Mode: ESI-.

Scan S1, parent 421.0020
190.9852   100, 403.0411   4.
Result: Reads as inorganic or metal-containing ion. It comes off at 20.3 min. Energy setting: 35.

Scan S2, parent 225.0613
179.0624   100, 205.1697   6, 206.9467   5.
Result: Best ion formula, uncertain: C7H13O8-. This scan alone may not settle the call. Much of the strong signal is not assigned to this ion. It comes off at 20.0 min. Energy setting: 35.

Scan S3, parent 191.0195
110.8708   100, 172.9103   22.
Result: Reads as inorganic or metal-containing ion. This scan alone may not settle the call. The spectrum may be mixed. It comes off at 20.1 min. Energy setting: 35.

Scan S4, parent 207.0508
70.8871   4, 100.9566   12, 112.9484   5, 116.9684   4, 130.9988   51 C4H3O5-, 156.9578   7, 158.9778   7, 161.0091   70 C5H5O6-, 163.0112   9, 175.0082   100.
Result: Best ion formula, uncertain: C7H11O7-. This scan alone may not settle the call. The spectrum may be mixed. It comes off at 20.0 min. Energy setting: 35.

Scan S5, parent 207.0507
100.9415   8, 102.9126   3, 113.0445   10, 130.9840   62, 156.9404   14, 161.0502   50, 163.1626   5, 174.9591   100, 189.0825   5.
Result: Best ion formula, uncertain: C7H11O7-. This scan alone may not settle the call. Much of the strong signal is not assigned to this ion. It comes off at 20.1 min. Energy setting: 35.

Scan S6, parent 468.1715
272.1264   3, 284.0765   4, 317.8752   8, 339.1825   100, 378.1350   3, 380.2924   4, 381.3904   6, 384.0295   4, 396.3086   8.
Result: Tentative formulas, best first: C22H30NO8S- (43% of fragment height). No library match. It comes off at 19.7 min. Energy setting: 35.

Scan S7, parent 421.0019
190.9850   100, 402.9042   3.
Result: Reads as inorganic or metal-containing ion. It comes off at 20.2 min. Energy setting: 35.

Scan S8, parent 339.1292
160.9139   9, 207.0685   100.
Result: Best ion formula, uncertain: C13H23O10-. Another ion of the same compound would help confirm this. Much of the strong signal is not assigned to this ion. It comes off at 19.5 min. Energy setting: 35.

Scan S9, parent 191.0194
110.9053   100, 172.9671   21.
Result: Reads as inorganic or metal-containing ion. This scan alone may not settle the call. The spectrum may be mixed. It comes off at 20.2 min. Energy setting: 35.

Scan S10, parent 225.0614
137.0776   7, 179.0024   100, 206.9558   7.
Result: Best ion formula, uncertain: C7H13O8-. This scan alone may not settle the call. Much of the strong signal is not assigned to this ion. The spectrum may be mixed. It comes off at 19.9 min. Energy setting: 35.

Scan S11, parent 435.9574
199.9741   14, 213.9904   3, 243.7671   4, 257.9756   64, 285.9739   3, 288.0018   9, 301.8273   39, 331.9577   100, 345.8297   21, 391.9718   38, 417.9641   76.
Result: Reads as inorganic or metal-containing ion. It comes off at 20.2 min. Energy setting: 35.

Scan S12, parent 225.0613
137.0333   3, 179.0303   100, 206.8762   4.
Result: Best ion formula, uncertain: C7H13O8-. This scan alone may not settle the call. Much of the strong signal is not assigned to this ion. It comes off at 19.4 min. Energy setting: 35.

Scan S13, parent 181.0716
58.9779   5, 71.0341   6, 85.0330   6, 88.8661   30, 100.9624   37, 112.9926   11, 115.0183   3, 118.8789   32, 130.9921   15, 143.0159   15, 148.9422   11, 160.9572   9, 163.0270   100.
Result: Best ion formula, uncertain: C6H13O6-. Much of the strong signal is not assigned to this ion. The spectrum may be mixed. It comes off at 19.4 min. Energy setting: 35.

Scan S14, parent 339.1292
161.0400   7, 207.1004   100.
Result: Best ion formula, uncertain: C13H23O10-. Another ion of the same compound would help confirm this. Much of the strong signal is not assigned to this ion. It comes off at 19.5 min. Energy setting: 35.

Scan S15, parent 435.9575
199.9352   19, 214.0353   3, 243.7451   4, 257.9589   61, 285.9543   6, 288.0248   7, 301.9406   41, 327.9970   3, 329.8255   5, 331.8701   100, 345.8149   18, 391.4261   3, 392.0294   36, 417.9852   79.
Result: Reads as inorganic or metal-containing ion. It comes off at 20.3 min. Energy setting: 35.

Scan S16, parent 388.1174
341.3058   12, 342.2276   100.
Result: Best ion formula, uncertain: C13H23O13-. What was isolated is the M+1 isotope of that ion. It comes off at 19.7 min. Energy setting: 35.

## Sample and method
Listed for the study as a whole: Petroselinum crispum, blank sample
Mass spectrometer: LTQ-FT (Thermo Fisher Scientific)
Run details: treatment: cultivation shelf grown; organism: Petroselinum crispum; cultivar: Paramount; tissue: root
Dataset: LC-MS analysis of parsley
